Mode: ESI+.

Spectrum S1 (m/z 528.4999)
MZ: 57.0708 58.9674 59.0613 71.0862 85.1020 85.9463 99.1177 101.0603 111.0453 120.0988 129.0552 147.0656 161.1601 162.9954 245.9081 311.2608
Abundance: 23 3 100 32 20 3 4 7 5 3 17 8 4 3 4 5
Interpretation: Likely formula C32H62O4 ([M+NH4]+, ion C32H66NO4+). Some main peaks are unassigned, so the spectrum may be mixed. tR 4.8 min.

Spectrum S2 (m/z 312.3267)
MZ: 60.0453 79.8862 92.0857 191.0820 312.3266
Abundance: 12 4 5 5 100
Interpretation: Best ion formula, uncertain: C20H42NO+. tR 4.3 min.

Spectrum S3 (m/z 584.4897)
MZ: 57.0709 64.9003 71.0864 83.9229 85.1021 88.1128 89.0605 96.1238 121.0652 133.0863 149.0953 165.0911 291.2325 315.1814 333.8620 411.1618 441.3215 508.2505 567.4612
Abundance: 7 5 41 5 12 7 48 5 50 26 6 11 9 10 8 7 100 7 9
ion: [C4H9+] - [C5H11+] - [C6H13+] - - - [C8H9O+] - - [C10H13O2+] [C19H31O2+] [C16H27O6+] - - - - -
Interpretation: The ion is C34H66NO6+. tR 4.5 min.

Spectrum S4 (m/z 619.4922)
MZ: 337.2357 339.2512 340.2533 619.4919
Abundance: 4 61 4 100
ion: [C18H34NaO4+] [C18H36NaO4+] - [C36H68NaO6+ (precursor)]
Interpretation: Best ion formula, uncertain: C36H68NaO6+. tR 4.7 min.

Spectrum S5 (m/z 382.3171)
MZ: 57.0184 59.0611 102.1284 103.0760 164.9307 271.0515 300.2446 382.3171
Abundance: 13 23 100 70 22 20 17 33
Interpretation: Low-mass fragments fit 103.0760 C5H11O2+, 102.1284 C6H16N+, 59.0611 C2H7N2+. tR 4.6 min.

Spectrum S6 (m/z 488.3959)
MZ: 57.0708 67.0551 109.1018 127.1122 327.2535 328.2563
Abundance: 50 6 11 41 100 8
ion: [C4H9+] [C5H7+] [C8H13+] [C8H15O+] [C19H35O4+] -
Interpretation: Best ion formula, uncertain: C27H54NO6+. tR 4.9 min.

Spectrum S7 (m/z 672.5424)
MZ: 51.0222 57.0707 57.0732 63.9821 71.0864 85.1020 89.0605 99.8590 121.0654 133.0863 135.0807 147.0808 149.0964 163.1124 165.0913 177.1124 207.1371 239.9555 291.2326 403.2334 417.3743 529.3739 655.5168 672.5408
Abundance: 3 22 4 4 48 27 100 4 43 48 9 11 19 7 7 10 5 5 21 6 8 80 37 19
ion: - [C4H9+] - - [C5H11+] [C6H13+] - - [C8H9O+] - [C9H11O+] [C10H11O+] [C10H13O+] [C11H15O+] [C10H13O2+] - - - [C19H31O2+] [C20H35O8+] - - [C38H71O8+] [C38H74NO8+ (precursor)]
Interpretation: Tentatively CCCCCCCCCCCCCCCCCCc1ccc(OCCOCCOCCOCCOCCOCCOCCO)cc1 or a related isomer (C38H70O8, [M+NH4]+). tR 4.3 min.
Ranked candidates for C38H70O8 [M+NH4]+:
- CCCCCCCCCCCCCCCCCCc1ccc(OCCOCCOCCOCCOCCOCCOCCO)cc1, p=0.08
- CCCCCCCCCOCCOCCOCCOCCOCCOCCOCCOc1ccc(CCCCCCCCC)cc1 (in silico), p=0.03
- none of these, p=0.89

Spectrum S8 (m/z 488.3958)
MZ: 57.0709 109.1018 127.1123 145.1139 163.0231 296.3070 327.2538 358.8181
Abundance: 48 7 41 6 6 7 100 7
ion: [C4H9+] [C8H13+] [C8H15O+] - - - [C19H35O4+] -
Interpretation: Best ion formula, uncertain: C27H54NO6+. tR 4.2 min.

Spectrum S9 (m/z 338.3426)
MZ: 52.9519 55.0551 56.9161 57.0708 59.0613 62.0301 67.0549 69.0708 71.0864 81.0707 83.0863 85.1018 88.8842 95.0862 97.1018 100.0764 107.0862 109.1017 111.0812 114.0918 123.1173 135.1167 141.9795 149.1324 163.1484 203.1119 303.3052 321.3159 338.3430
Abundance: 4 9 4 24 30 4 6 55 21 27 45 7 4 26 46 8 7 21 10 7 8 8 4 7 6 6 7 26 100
ion: - [C4H7+] - [C4H9+] - - [C5H7+] [C5H9+] [C5H11+] [C6H9+] [C6H11+] [C6H13+] - [C7H11+] [C7H13+] [C5H10NO+] [C8H11+] [C8H13+] [C7H11O+] [C6H12NO+] [C9H15+] [C10H15+] - [C11H17+] [C12H19+] - [C22H39+] [C22H41O+] [C22H44NO+ (precursor)]
Interpretation: Likely formula C22H43NO ([M+H]+, ion C22H44NO+). tR 4.7 min.

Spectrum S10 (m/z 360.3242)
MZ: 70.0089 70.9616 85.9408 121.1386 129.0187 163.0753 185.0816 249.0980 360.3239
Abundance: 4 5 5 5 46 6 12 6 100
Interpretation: The ion is C22H43NNaO+. Another ion of the same compound would help confirm this. tR 4.5 min.

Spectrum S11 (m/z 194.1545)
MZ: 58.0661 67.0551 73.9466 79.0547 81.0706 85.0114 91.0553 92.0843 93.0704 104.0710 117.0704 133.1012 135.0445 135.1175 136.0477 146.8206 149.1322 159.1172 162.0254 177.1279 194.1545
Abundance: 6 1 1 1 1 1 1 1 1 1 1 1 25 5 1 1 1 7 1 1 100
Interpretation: Likely formula C12H19NO ([M+H]+, ion C12H20NO+). tR 4.2 min.

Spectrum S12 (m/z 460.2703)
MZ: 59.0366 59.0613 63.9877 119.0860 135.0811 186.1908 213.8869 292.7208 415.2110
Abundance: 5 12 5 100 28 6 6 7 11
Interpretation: Candidate ion formulas, none certain: C26H38NO6+ (score 0.34, explains 51%). Low-mass fragments fit 135.0811 C9H11O+, 119.0860 C9H11+. tR 4.7 min.

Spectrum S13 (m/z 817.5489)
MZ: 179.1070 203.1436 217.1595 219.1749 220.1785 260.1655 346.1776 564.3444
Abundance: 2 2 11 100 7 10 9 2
ion: - - [C15H21O+] [C15H23O+] - [C16H22NO2+] [C18H24N3O4+] -
Interpretation: Likely formula C48H69N3O7 ([M+NH4]+, ion C48H73N4O7+). Class: Benzene and substituted derivatives. tR 4.7 min.
Ranked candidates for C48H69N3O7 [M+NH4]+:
- CC(C)(C)c1cc(Cn2c(=O)n(Cc3cc(C(C)(C)C)c(O)c(C(C)(C)C)c3)c(=O)n(Cc3cc(C(C)(C)C)c(O)c(C(C)(C)CO)c3)c2=O)cc(C(C)(C)C)c1O (in silico), p=0.06
- CC(C)(C)c1cc(Cn2c(=O)n(Cc3cc(C(C)(C)C)c(O)c(C(C)(C)C)c3)c(=O)n(C(O)c3cc(C(C)(C)C)c(O)c(C(C)(C)C)c3)c2=O)cc(C(C)(C)C)c1O (in silico), p=0.06
- none of these, p=0.88

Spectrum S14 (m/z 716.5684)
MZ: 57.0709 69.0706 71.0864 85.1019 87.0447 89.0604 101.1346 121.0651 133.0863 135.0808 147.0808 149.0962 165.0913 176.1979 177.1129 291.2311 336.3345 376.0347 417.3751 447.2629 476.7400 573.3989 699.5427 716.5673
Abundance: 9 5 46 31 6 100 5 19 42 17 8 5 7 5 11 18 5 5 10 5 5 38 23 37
ion: [C4H9+] [C5H9+] [C5H11+] [C6H13+] [C4H7O2+] - - [C8H9O+] - [C9H11O+] [C10H11O+] [C10H13O+] [C10H13O2+] - - - - - - - - - [C40H75O9+] [C40H78NO9+ (precursor)]
Interpretation: Tentatively CCCCCCCCCCCCCCCCCCc1ccc(OCCOCCOCCOCCOCCOCCOCCOCCO)cc1 or a related isomer (C40H74O9, [M+NH4]+). Class: Phenol ethers. tR 4.3 min.
Ranked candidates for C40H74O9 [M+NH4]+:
- CCCCCCCCCCCCCCCCCCc1ccc(OCCOCCOCCOCCOCCOCCOCCOCCO)cc1, p=0.12
- none of these, p=0.88

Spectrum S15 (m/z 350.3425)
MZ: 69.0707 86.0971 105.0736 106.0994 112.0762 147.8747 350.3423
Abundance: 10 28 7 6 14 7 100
ion: [C5H9+] [C5H12N+] - - [C6H10NO+] - [C23H44NO+ (precursor)]
Interpretation: Likely formula C23H43NO ([M+H]+, ion C23H44NO+). Class: Piperidines. tR 4.4 min.

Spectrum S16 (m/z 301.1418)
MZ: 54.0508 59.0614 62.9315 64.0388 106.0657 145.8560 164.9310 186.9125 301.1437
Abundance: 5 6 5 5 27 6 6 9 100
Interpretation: The ion is C16H22NaO4+. May be an in-source fragment. tR 4.7 min.

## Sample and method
Organism or sample type: Homo sapiens
Material: plasma
Extract: chloroform/methanol (2:1)
Method: positive mode (ESI+)
Data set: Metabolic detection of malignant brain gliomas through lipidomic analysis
Keywords: Malignant brain gliomas, Lipidomics
